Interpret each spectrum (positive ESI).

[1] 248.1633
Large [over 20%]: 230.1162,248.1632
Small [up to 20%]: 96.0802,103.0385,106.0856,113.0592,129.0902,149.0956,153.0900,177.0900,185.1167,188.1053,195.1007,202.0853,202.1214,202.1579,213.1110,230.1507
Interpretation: Tentative composition C15H22NO2+. Eluted at 3.7 min.

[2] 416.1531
Large [over 20%]: 99.0435 [C5H7O2+],289.1048 [C16H17O5+],307.1158 [C16H19O6+],317.0996 [C17H17O6+ (loss of CH9NO4)],317.1367,321.0951 [C16H17O7+ (loss of C2H9NO3)],335.1098 [C17H19O7+ (loss of CH7NO3)],335.1465,345.1310,353.1202 [C17H21O8+ (loss of CH5NO2)],363.1033,363.1416,381.1145,381.1534,399.1207,416.1530 [C18H26NO10+ precursor]
Small [up to 20%]: 245.1161 [C15H17O3+],299.1252
Interpretation: Ion C18H26NO10+, likely [M+NH4]+ of C18H22O10; structure open. (p = 0.95). Eluted at 3.7 min.

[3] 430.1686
Large [over 20%]: 59.0491 [C3H7O+],289.1057 [C16H17O5+],303.1220,317.1001 [C17H17O6+],331.1159 [C18H19O6+ (loss of CH9NO4)],335.1108 [C17H19O7+ (loss of C2H9NO3)],349.1263 [C18H21O7+ (loss of CH7NO3)],359.1102 [C19H19O7+ (loss of H9NO3)],363.1056 [C18H19O8+ (loss of CH9NO2)],367.1367 [C18H23O8+ (loss of CH5NO2)],377.1181,377.1630,395.1297,395.1692,413.1412 [C19H25O10+ (loss of NH3)]
Small [up to 20%]: 243.1009,271.0956 [C16H15O4+],381.1169 [C18H21O9+ (loss of CH7NO)]
Interpretation: Ion C19H28NO10+, likely [M+NH4]+ of C19H24O10; structure open. (p = 0.94). Eluted at 3.8 min.

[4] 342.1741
Large [over 20%]: 103.0384 [C4H7O3+],117.0540 [C5H9O3+]
Small [up to 20%]: 59.0491 [C3H7O+],87.0437,103.0748 [C5H11O2+],147.0644,161.0801 [C7H13O4+],191.0903,205.1050,261.1115,267.1428 [C11H23O7+ (loss of C2H5NO2)],279.1198,279.1468,289.1054,307.1161,324.1431,325.1264,325.1497
Interpretation: [M+NH4]+ of C13H24O9; best candidate, uncertain: COC(=O)COCCOCCOCCOCCOCC(=O)O. (p = 0.59). Eluted at 3.7 min.
Structure candidates for C13H24O9 [M+NH4]+, most likely first: COC(=O)COCCOCCOCCOCCOCC(=O)O (0.59) | something else (0.41)

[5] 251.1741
Large [over 20%]: 117.0540,233.1637 [C14H21N2O+ (loss of H2O)],251.1741 [C14H23N2O2+ precursor]
Small [up to 20%]: 59.0491 [C3H7O+],120.0801 [C8H10N+],129.0903 [C7H13O2+],146.0594,163.0744 [C10H11O2+ (loss of C4H12N2)],177.0895 [C11H13O2+ (loss of C3H10N2)],191.0678,191.1054 [C12H15O2+ (loss of C2H8N2)],205.0832,205.1192,205.1690 [C13H21N2+ (loss of CH2O2)],219.1120,228.1069,234.0748,234.1111
Interpretation: Ion C14H23N2O2+, likely [M+H]+ of C14H22N2O2; structure open. (p = 0.70). Eluted at 3.8 min.

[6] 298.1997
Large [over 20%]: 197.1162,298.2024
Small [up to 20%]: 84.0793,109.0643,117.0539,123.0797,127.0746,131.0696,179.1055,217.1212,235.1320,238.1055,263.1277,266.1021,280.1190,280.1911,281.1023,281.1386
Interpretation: Ranked ion formulas (unconfirmed): C16H28NO4+ (55% of fragment height). The first would be C16H27NO4 as [M+H]+. If C16H28NO4+: main product ions: 235.1320 C14H19O3+, 217.1212 C14H17O2+, 197.1162 C11H17O3+, 179.1055 C11H15O2+, 131.0696 C6H11O3+, 127.0746 C7H11O2+, 123.0797 C8H11O+, 117.0539 C5H9O3+, 109.0643 C7H9O+. Eluted at 3.8 min.

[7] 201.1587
Large [over 20%]: 72.0440 [C3H6NO+],98.0959 [C6H12N+],99.0435 [C5H7O2+],137.0954 [C9H13O+ (loss of CH8N2O)],165.0902,169.1326 [C9H17N2O+ (loss of CH4O)],201.1586 [C10H21N2O2+ precursor]
Small [up to 20%]: 71.0487 [C4H7O+],79.0538 [C6H7+],86.0959 [C5H12N+],95.0850 [C7H11+],104.0700 [C4H10NO2+ (loss of C6H11N)],119.0849 [C9H11+ (loss of CH10N2O2)],123.0798 [C8H11O+ (loss of C2H10N2O)],141.0539,156.1375 [C9H18NO+ (loss of CH3NO)],169.0488,183.1009
Interpretation: Tentative composition C10H21N2O2+. (p = 0.84). Eluted at 3.7 min.

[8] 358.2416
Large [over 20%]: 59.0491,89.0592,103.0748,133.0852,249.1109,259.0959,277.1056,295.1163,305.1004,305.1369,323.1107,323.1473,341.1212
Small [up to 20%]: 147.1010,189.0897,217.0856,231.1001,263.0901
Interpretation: The ion is C15H36NO8+. Much of the strong signal is not assigned to this ion. Eluted at 3.8 min.

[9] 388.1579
Large [over 20%]: 307.1158 [C16H19O6+ (loss of CH7NO3)],325.1262 [C16H21O7+ (loss of CH5NO2)],326.0191,335.1103 [C17H19O7+ (loss of 2 H2O + NH3)],353.1211 [C17H21O8+ (loss of H2O + NH3)],371.0409,371.1281
Small [up to 20%]: 86.0959,89.0592 [C4H9O2+],133.0852 [C6H13O3+],247.0952 [C14H15O4+],275.0897 [C15H15O5+],279.1212 [C15H19O5+],289.1053 [C16H17O5+ (loss of CH9NO4)],289.1411,293.1002 [C15H17O6+ (loss of C2H9NO3)],317.1005 [C17H17O6+ (loss of H9NO3)],335.1470
Interpretation: Ion C17H26NO9+, likely [M+NH4]+ of C17H22O9; structure open. (p = 0.93). Eluted at 3.7 min.

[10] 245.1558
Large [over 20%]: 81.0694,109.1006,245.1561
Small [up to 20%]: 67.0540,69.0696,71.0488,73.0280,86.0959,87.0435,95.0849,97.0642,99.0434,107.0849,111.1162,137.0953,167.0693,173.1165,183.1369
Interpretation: By mass alone: 111.1162 C8H15+, 109.1006 C8H13+, 99.0434 C5H7O2+, 97.0642 C6H9O+, 95.0849 C7H11+, 81.0694 C6H9+, 73.0280 C3H5O2+, 69.0696 C5H9+, 67.0540 C5H7+. Eluted at 3.7 min.

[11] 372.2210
Large [over 20%]: 89.0592 [C4H9O2+ (*CCOCCO)],117.0539 [C5H9O3+],133.0852 [C6H13O3+ (*CCOCCOCCO)]
Small [up to 20%]: 59.0491 [C3H7O+],87.0435,103.0385,131.0696,161.0799 [C7H13O4+],177.1111 [C8H17O4+ (*CCOCCOCCOCCO)],221.1366,249.1324,267.1426,291.1214,311.1693,337.1262,355.1381,355.1945 [C15H31O9+ (loss of NH3)],372.2200 [C15H34NO9+ precursor]
Interpretation: Likely COC(=O)COCCOCCOCCOCCOCCOCCO (C15H30O9, [M+NH4]+). Class: Carboxylic acids and derivatives. (p = 0.73). Eluted at 3.9 min.
Structure candidates for C15H30O9 [M+NH4]+, most likely first: COC(=O)COCCOCCOCCOCCOCCOCCO (0.73) | O=C(O)CCOCCOCCOCCOCCOCCOCCO (0.05) | something else (0.22)

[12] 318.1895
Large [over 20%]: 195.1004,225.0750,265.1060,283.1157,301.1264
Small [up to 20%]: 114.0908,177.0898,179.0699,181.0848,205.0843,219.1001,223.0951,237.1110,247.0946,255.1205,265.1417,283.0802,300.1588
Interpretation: Tentative composition C15H28NO6+. This ion alone may not settle the call. Eluted at 3.6 min.

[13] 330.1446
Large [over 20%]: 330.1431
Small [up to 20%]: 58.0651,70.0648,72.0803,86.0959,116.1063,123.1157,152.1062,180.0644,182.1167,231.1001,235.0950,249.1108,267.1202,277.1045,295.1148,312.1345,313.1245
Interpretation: Mass differences fit H2O to 312.1345. By mass alone: 152.1062 C9H14NO+, 123.1157 C9H15+, 116.1063 C6H14NO+, 86.0959 C5H12N+, 72.0803 C4H10N+, 70.0648 C4H8N+, 58.0651 C3H8N+. Eluted at 3.8 min.

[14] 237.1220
Large [over 20%]: 59.0491 [C3H7O+],103.0748 [C5H11O2+]
Small [up to 20%]: 57.0335,105.0694,117.0903 [C6H13O2+],120.0801 [C8H10N+],124.0753,149.0955,161.1162,163.0743,164.1060 [C10H14NO+ (loss of C2H3NO2)],177.0894,177.1016 [C10H13N2O+ (loss of C2H4O2)],180.1009 [C10H14NO2+ (loss of C2H3NO)],191.0692,191.1037,192.1007 [C11H14NO2+ (loss of CH3NO)],237.1224 [C12H17N2O3+ precursor]
Interpretation: [M+H]+ of C12H16N2O3; a weak lead is methyl (2S)-2-[(2-aminoacetyl)amino]-3-phenylpropanoate, COC(=O)C(Cc1ccccc1)NC(=O)CN or something close to it. (p = 0.52). Eluted at 3.8 min.
Structure candidates for C12H16N2O3 [M+H]+, most likely first: methyl (2S)-2-[(2-aminoacetyl)amino]-3-phenylpropanoate, COC(=O)C(Cc1ccccc1)NC(=O)CN (0.52) | something else (0.48)

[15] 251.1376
Large [over 20%]: 109.1006 [C8H13+],120.0801 [C8H10N+],180.1010 [C10H14NO2+ (loss of C3H5NO)],251.1381 [C13H19N2O3+ precursor]
Small [up to 20%]: 59.0491 [C3H7O+],67.0540 [C5H7+],73.0280 [C3H5O2+],101.0592 [C5H9O2+],117.0539 [C5H9O3+],121.0642 [C8H9O+],121.1003 [C9H13+],129.0903 [C7H13O2+],145.1006 [C11H13+],163.0745 [C10H11O2+ (loss of C3H8N2O)],191.1196,205.0835,205.1190,234.1111 [C13H16NO3+ (loss of NH3)]
Interpretation: [M+H]+ of C13H18N2O3; a weak lead is COC(=O)C(Cc1ccccc1)NC(=O)C(C)N or something close to it. Class: Carboxylic acids and derivatives. (p = 0.59). Eluted at 3.9 min.
Structure candidates for C13H18N2O3 [M+H]+, most likely first: COC(=O)C(Cc1ccccc1)NC(=O)C(C)N (0.59) | something else (0.41)

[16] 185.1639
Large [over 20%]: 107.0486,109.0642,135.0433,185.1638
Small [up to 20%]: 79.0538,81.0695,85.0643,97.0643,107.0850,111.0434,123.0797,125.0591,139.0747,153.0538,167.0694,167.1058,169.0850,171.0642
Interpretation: By mass alone: 97.0643 C6H9O+, 85.0643 C5H9O+, 81.0695 C6H9+. Eluted at 3.9 min.

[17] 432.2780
Large [over 20%]: 89.0592 [C4H9O2+ (*CCOCCO)],133.0852 [C6H13O3+ (*CCOCCOCCO)],177.1112 [C8H17O4+ (*CCOCCOCCOCCO)],415.2514 [C18H39O10+ (loss of NH3)]
Small [up to 20%]: 73.0645,87.0436 [C4H7O2+],131.0695,175.0957,221.1367 [C10H21O5+ (*CCOCCOCCOCCOCCO)],265.1628,283.1738,327.2001,371.2276
Interpretation: Likely Nonaethylene glycol, OCCOCCOCCOCCOCCOCCOCCOCCOCCO (C18H38O10, [M+NH4]+). (p = 0.88). Eluted at 3.6 min.
Structure candidates for C18H38O10 [M+NH4]+, most likely first: Nonaethylene glycol, OCCOCCOCCOCCOCCOCCOCCOCCOCCO (0.88) | something else (0.12)

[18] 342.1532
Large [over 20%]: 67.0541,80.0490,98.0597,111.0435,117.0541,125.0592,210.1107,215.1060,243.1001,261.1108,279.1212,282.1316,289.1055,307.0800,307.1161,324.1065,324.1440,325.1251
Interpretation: Mass differences fit H2O + NH3 to 307.1161, C2H4O2 to 282.1316, C5H8O4 to 210.1107. By mass alone: 125.0592 C7H9O2+, 117.0541 C5H9O3+, 111.0435 C6H7O2+, 98.0597 C5H8NO+, 80.0490 C5H6N+, 67.0541 C5H7+. Eluted at 3.7 min.

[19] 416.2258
Large [over 20%]: 123.1161 [C9H15+],159.0644 [C7H11O4+],216.1219 [C10H18NO4+],416.2278 [C20H34NO8+ precursor]
Small [up to 20%]: 81.0695 [C6H9+],84.0803 [C5H10N+],99.0435 [C5H7O2+],102.0908 [C5H12NO+],115.0384 [C5H7O3+],176.0912 [C7H14NO4+],242.1379 [C12H20NO4+],335.1116,335.1481,353.1227,363.1060,363.1443,381.1167,381.1545
Interpretation: Ion C20H34NO8+, likely [M+H]+ of C20H33NO8; structure open. (p = 0.79). Eluted at 3.8 min.
Structure candidates for C20H33NO8 [M+H]+, most likely first: COC(=O)CCC(=O)OCCN1C(C)(C)CC(OC(=O)CCC(=O)O)CC1(C)C (in silico) (0.13) | something else (0.87)

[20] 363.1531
Large [over 20%]: 287.1376 [C16H19N2O3+ (loss of C2H4O3)],331.1271 [C17H19N2O5+ (loss of CH4O)],363.1522 [C18H23N2O6+ precursor]
Small [up to 20%]: 72.1046,213.1018 [C13H13N2O+],214.1086,255.1154,257.1138,299.1282,303.1312,313.1152,317.1031,317.1415,319.1640,327.1241,345.0994,345.1393,345.1797
Interpretation: Ion C18H23N2O6+, likely [M+H]+ of C18H22N2O6; structure open. (p = 0.90). Eluted at 3.7 min.

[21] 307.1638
Large [over 20%]: 275.1375 [C15H19N2O3+ (loss of CH4O)],289.1530 [C16H21N2O3+ (loss of H2O)],307.1638 [C16H23N2O4+ precursor]
Small [up to 20%]: 201.0893,215.1038,216.1248,229.1331 [C14H17N2O+ (loss of C2H6O3)],243.1106,246.1111,247.1050,247.1444,257.1270,261.1201,261.1547,275.1040,279.1339,289.0795,289.1162
Interpretation: Ion C16H23N2O4+, likely [M+H]+ of C16H22N2O4; structure open. (p = 0.74). Eluted at 3.9 min.

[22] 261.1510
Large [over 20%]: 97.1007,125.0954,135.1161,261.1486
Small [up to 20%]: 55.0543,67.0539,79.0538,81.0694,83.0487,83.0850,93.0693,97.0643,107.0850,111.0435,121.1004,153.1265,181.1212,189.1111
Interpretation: Ion C12H22NO5+, likely [M+NH4]+ of C12H18O5; structure open. What was isolated is the M+1 isotope of that ion. (p = 0.84). Eluted at 3.9 min.

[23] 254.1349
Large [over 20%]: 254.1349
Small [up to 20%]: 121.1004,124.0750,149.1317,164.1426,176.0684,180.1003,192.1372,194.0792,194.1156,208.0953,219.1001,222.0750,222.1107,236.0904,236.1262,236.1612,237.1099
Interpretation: The ion is C11H21NNaO4+. This ion alone may not settle the call. Eluted at 3.8 min.

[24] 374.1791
Large [over 20%]: 86.0959,97.0643 [C6H9O+],98.0595,116.0701,157.0851 [C8H13O3+],229.1534,247.0961 [C14H15O4+],279.0850 [C14H15O6+ (loss of C3H13NO2)],293.1004 [C15H17O6+ (loss of C2H11NO2)],293.1370 [C16H21O5+ (loss of CH7NO3)],303.1204 [C17H19O5+ (loss of H9NO3)],311.1105 [C15H19O7+ (loss of C2H9NO)],321.0949,321.1315 [C17H21O6+ (loss of 2 H2O + NH3)],339.1052,339.1423 [C17H23O7+ (loss of H2O + NH3)],357.1111,357.1566
Interpretation: Tentative composition C17H28NO8+. (p = 0.84). Eluted at 3.9 min.

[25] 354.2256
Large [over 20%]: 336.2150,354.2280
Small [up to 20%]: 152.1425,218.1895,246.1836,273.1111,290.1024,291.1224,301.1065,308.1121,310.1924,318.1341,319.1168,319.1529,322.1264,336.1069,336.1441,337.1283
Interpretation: Mass differences fit H2O to 336.2150. Ranked ion formulas (unconfirmed): C19H32NO5+ (33% of fragment height). The first would be C19H31NO5 as [M+H]+. If C19H32NO5+: fragment formulas: 336.2150 C19H30NO4+, 246.1836 C16H24NO+, 218.1895 C15H24N+, 152.1425 C10H18N+. Eluted at 3.6 min.

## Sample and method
Listed for the study as a whole: environmental samples, Synechococcus
MS platform: Q Exactive Plus
Study design: Interlaboratory comparison of LC-MS analysis of marine dissolved organic matter and algal extracts. Samples include an algal extract (A), a marine sample (M), and mixtures of the algal extract spiked into M at different amounts, run in triplicate.
Preparation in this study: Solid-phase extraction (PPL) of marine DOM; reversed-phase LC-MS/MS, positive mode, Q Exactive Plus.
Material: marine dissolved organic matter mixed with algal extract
Method: positive mode MS2, Q Exactive Plus
Study: DOM Inter-Laboratory-LCMS-2021-Lab030
